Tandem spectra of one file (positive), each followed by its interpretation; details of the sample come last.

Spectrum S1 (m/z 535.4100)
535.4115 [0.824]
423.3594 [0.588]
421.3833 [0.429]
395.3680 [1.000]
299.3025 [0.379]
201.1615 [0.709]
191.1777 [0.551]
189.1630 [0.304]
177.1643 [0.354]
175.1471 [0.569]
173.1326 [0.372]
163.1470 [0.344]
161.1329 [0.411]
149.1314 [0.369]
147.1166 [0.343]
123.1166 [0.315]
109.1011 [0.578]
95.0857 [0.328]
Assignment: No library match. Formula candidates: C31H55N2O5+ (score 0.28, explains 95%). Observed at 1067 s.

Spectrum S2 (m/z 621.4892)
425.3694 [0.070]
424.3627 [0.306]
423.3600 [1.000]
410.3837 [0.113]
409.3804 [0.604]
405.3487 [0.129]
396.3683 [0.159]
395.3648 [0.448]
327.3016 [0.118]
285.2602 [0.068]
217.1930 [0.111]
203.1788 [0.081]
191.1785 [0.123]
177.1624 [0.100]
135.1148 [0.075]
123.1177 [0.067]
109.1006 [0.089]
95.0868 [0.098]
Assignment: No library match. No confident formula. Small ions: 95.0868 C7H11+. Observed at 1065 s.

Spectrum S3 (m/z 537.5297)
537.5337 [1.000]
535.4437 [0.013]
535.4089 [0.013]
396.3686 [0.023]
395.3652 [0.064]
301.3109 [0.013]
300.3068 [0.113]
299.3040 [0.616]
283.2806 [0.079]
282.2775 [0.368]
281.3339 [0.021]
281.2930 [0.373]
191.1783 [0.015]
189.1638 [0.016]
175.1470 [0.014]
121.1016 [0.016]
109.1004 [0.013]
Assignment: Tentatively N-[2-(hexadecanoylamino)ethyl]hexadecanamide, CCCCCCCCCCCCCCCC(=O)NCCNC(=O)CCCCCCCCCCCCCCC or a related isomer (C34H68N2O2, [M+H]+). (p = 0.64). Observed at 1071 s.
Ranked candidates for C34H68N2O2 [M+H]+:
N-[2-(hexadecanoylamino)ethyl]hexadecanamide, CCCCCCCCCCCCCCCC(=O)NCCNC(=O)CCCCCCCCCCCCCCC, p=0.64
something else, p=0.36
Assigned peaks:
m/z 281.2930 C18H37N2+
m/z 282.2775 C18H36NO+
m/z 299.3040 C18H39N2O+
m/z 395.3652 C24H47N2O2+
m/z 537.5337 C34H69N2O2+ precursor

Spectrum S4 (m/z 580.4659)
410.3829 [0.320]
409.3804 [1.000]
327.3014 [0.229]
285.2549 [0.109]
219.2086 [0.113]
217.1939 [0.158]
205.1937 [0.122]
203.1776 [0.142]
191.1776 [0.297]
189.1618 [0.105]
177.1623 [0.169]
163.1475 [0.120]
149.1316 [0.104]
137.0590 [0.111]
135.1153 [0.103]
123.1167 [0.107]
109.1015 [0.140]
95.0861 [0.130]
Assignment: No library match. Formula candidates: C33H62N3O5+ (score 0.09, explains 100%). Small ions: 109.1015 C8H13+, 95.0861 C7H11+. Observed at 1064 s.

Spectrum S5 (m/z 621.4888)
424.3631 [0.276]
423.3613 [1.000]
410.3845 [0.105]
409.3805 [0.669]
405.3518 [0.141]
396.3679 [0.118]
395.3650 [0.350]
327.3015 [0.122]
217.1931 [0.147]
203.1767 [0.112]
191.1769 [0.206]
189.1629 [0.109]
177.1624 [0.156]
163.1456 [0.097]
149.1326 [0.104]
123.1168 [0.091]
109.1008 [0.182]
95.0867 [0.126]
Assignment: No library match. No confident formula. Small ions: 95.0867 C7H11+. Observed at 1064 s.

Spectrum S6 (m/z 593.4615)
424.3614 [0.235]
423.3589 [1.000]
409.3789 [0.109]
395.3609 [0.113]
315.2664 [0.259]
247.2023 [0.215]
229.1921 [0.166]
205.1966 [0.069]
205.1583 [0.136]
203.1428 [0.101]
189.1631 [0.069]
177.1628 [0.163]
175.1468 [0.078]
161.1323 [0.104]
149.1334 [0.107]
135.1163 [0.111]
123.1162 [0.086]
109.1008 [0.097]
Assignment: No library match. No confident formula. Observed at 1061 s.

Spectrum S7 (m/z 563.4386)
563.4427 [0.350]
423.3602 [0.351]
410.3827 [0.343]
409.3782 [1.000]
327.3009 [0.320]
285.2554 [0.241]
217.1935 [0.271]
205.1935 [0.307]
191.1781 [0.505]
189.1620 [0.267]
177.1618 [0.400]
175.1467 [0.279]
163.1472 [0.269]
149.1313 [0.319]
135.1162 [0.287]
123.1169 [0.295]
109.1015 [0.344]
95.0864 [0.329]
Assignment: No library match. No confident formula. Small ions: 109.1015 C8H13+, 95.0864 C7H11+. Observed at 1055 s.

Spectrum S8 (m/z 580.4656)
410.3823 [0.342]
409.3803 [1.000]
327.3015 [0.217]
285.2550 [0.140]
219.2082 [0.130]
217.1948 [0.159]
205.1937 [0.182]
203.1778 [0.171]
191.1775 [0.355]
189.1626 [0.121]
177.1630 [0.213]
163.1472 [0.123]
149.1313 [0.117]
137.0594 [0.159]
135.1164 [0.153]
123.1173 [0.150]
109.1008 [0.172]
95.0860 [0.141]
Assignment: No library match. Formula candidates: C33H62N3O5+ (score 0.09, explains 100%). Small ions: 95.0860 C7H11+. Observed at 1063 s.

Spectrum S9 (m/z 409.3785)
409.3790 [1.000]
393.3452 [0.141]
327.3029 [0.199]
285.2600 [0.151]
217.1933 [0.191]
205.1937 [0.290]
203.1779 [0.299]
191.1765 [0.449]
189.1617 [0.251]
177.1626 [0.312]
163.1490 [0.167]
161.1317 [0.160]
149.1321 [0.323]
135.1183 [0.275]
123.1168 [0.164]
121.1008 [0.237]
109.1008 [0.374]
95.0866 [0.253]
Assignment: Best ion formula, uncertain: C30H49+. A better scan would help confirm this. (p = 0.89). Observed at 1053 s.
Assigned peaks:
m/z 95.0866 C7H11+
m/z 109.1008 C8H13+
m/z 177.1626 C13H21+
m/z 189.1617 C14H21+
m/z 203.1779 C15H23+
m/z 205.1937 C15H25+
m/z 217.1933 C16H25+
m/z 285.2600 C21H33+
m/z 327.3029 C24H39+
m/z 409.3790 C30H49+ precursor

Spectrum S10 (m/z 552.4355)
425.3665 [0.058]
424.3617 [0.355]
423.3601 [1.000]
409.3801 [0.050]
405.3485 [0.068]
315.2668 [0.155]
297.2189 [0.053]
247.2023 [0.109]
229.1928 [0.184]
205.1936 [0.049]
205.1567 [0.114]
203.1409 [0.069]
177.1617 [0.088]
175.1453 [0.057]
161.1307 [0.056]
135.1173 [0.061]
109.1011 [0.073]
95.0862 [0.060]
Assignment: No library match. No confident formula. Small ions: 95.0862 C7H11+. Observed at 1064 s.

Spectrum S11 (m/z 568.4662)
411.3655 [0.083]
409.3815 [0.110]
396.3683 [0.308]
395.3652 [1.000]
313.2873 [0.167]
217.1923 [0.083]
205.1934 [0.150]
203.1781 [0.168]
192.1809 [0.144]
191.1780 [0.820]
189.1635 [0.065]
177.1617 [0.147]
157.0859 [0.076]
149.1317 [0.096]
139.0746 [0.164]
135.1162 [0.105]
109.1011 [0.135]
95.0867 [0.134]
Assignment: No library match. Formula candidates: C32H62N3O5+ (score 0.11, explains 95%). Small ions: 95.0867 C7H11+. Observed at 1053 s.

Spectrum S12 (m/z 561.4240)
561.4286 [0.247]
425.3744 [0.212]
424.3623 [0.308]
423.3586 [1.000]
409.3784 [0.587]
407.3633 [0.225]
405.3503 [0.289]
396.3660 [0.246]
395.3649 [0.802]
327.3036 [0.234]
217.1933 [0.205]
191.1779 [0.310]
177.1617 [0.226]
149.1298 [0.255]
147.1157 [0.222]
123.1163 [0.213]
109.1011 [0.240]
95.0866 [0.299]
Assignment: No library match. Formula candidates: C33H57N2O5+ (score 0.16, explains 100%). Small ions: 95.0866 C7H11+. Observed at 1063 s.

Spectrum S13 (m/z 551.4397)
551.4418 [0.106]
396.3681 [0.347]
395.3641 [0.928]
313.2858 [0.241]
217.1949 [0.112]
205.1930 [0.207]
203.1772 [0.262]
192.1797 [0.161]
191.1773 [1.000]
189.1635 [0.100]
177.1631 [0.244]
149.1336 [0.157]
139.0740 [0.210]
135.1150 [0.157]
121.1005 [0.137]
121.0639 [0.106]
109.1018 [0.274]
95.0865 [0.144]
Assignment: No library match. Formula candidates: C32H59N2O5+ (score 0.22, explains 96%). Small ions: 109.1018 C8H13+, 95.0865 C7H11+. Observed at 1055 s.

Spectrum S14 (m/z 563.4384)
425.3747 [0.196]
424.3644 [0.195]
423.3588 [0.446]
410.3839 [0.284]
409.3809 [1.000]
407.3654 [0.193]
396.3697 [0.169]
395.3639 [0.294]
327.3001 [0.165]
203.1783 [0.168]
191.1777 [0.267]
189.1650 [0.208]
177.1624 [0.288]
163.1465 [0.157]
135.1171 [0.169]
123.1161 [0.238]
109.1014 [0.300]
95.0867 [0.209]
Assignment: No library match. No confident formula. Small ions: 95.0867 C7H11+. Observed at 1060 s.

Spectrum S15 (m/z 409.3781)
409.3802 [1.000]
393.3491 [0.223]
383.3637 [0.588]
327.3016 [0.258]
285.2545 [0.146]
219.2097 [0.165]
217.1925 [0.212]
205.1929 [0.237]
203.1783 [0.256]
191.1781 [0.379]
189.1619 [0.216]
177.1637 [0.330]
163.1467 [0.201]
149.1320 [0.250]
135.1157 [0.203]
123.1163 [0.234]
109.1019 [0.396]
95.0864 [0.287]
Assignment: Best ion formula, uncertain: C30H49+. A better scan would help confirm this. (p = 0.72). Observed at 1057 s.
Assigned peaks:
m/z 95.0864 C7H11+
m/z 109.1019 C8H13+
m/z 177.1637 C13H21+
m/z 189.1619 C14H21+
m/z 203.1783 C15H23+
m/z 205.1929 C15H25+
m/z 217.1925 C16H25+
m/z 219.2097 C16H27+
m/z 285.2545 C21H33+
m/z 327.3016 C24H39+
m/z 383.3637 C28H47+
m/z 393.3491 C29H45+
m/z 409.3802 C30H49+ precursor

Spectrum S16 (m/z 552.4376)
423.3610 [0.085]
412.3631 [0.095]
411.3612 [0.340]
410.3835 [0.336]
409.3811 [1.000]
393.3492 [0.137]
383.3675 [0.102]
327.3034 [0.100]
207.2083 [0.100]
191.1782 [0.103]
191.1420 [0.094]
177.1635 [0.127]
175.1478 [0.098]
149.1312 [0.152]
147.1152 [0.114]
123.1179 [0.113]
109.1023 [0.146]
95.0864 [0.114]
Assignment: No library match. No confident formula. Small ions: 109.1023 C8H13+, 95.0864 C7H11+. Observed at 1069 s.

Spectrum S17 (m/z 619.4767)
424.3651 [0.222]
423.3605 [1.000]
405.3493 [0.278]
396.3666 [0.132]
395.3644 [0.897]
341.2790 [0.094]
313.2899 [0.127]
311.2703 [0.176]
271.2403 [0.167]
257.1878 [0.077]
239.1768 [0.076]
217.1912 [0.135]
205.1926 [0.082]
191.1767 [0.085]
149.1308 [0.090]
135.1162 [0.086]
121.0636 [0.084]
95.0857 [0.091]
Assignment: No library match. No confident formula. Observed at 1059 s.

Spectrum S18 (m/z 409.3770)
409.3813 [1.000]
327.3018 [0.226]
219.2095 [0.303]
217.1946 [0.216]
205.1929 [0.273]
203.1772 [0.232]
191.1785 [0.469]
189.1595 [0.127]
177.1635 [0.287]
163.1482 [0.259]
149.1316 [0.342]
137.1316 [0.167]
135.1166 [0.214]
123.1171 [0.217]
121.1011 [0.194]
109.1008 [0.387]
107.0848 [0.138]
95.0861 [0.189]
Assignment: The ion at 205.1929 would be the monomer if this is a proton-bound dimer. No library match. Formula candidates: C25H49N2O2+ (score 0.51, explains 100%). Assuming C25H49N2O2+: fragments: 219.2095 C16H27+, 217.1946 C16H25+, 189.1595 C9H21N2O2+, 177.1635 C13H21+, 137.1316 C10H17+, 109.1008 C8H13+, 107.0848 C8H11+, 95.0861 C7H11+. Observed at 1071 s.

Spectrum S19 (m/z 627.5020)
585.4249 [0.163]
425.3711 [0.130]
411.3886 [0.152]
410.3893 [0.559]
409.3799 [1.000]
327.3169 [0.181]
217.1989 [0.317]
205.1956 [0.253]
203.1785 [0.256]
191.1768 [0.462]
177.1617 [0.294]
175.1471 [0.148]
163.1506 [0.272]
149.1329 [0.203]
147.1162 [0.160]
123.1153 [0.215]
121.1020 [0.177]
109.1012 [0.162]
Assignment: Best ion formula, uncertain: C39H67N2O4+. Another ion of the same compound would help confirm this. (p = 0.58). Observed at 1071 s.
Assigned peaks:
m/z 109.1012 C8H13+
m/z 147.1162 C11H15+
m/z 177.1617 C13H21+
m/z 203.1785 C15H23+
m/z 205.1956 C15H25+
m/z 425.3711 C25H49N2O3+

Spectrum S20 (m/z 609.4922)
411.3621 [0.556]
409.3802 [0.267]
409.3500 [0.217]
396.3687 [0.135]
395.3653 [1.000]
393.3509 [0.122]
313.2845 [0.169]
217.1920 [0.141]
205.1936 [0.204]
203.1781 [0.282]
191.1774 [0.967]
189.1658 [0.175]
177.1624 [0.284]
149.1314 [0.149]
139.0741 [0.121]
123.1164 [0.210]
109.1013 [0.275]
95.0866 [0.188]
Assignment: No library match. No confident formula. Small ions: 95.0866 C7H11+. Observed at 1052 s.

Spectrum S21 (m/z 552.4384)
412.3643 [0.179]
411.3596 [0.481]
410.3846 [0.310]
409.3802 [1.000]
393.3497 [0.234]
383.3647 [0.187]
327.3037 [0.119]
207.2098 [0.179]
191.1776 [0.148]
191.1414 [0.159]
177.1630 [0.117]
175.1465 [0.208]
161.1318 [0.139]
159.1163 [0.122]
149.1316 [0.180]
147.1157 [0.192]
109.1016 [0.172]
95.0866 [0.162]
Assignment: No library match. No confident formula. Small ions: 109.1016 C8H13+, 95.0866 C7H11+. Observed at 1070 s.

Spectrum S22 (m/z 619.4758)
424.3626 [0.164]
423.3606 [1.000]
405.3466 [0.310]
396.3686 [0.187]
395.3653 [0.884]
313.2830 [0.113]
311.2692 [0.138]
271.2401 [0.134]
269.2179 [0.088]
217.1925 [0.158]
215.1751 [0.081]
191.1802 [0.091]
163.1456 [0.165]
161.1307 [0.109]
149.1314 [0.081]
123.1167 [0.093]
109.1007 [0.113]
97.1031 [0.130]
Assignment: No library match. No confident formula. Observed at 1058 s.

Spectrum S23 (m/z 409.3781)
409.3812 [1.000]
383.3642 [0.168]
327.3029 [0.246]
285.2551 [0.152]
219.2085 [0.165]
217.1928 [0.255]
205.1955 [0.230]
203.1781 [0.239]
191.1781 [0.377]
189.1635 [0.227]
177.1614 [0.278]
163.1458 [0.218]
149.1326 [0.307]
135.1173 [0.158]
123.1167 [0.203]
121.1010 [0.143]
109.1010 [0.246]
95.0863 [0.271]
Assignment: Best ion formula, uncertain: C30H49+. A better scan would help confirm this. (p = 0.63). Observed at 1055 s.
Assigned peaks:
m/z 95.0863 C7H11+
m/z 109.1010 C8H13+
m/z 177.1614 C13H21+
m/z 189.1635 C14H21+
m/z 203.1781 C15H23+
m/z 205.1955 C15H25+
m/z 217.1928 C16H25+
m/z 219.2085 C16H27+
m/z 285.2551 C21H33+
m/z 327.3029 C24H39+
m/z 383.3642 C28H47+
m/z 409.3812 C30H49+ precursor

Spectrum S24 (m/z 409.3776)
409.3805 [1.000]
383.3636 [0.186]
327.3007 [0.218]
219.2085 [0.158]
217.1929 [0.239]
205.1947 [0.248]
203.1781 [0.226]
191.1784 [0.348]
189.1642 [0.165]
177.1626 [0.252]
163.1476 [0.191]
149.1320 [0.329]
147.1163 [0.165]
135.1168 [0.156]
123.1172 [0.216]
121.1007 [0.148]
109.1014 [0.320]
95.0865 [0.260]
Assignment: Best ion formula, uncertain: C30H49+. May be an in-source fragment. (p = 0.82). Observed at 1069 s.
Assigned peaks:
m/z 95.0865 C7H11+
m/z 109.1014 C8H13+
m/z 147.1163 C11H15+
m/z 177.1626 C13H21+
m/z 189.1642 C14H21+
m/z 203.1781 C15H23+
m/z 205.1947 C15H25+
m/z 217.1929 C16H25+
m/z 219.2085 C16H27+
m/z 327.3007 C24H39+
m/z 383.3636 C28H47+
m/z 409.3805 C30H49+ precursor

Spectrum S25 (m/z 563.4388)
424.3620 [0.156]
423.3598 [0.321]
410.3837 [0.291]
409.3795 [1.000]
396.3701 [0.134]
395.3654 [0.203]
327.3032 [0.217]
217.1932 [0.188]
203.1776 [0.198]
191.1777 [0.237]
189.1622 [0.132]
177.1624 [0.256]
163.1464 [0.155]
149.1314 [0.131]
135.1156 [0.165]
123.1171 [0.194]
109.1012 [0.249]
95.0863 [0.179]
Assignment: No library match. Formula candidates: C33H59N2O5+ (score 0.09, explains 100%). Small ions: 95.0863 C7H11+. Observed at 1059 s.

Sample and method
Source given for the study: eudicotyledons
Acquired on: Maxis II q-TOF
Preparation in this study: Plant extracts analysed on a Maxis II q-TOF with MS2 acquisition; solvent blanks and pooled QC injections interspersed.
Title: Various plant parts
Keywords: Euphorbia, LC-MS
Repository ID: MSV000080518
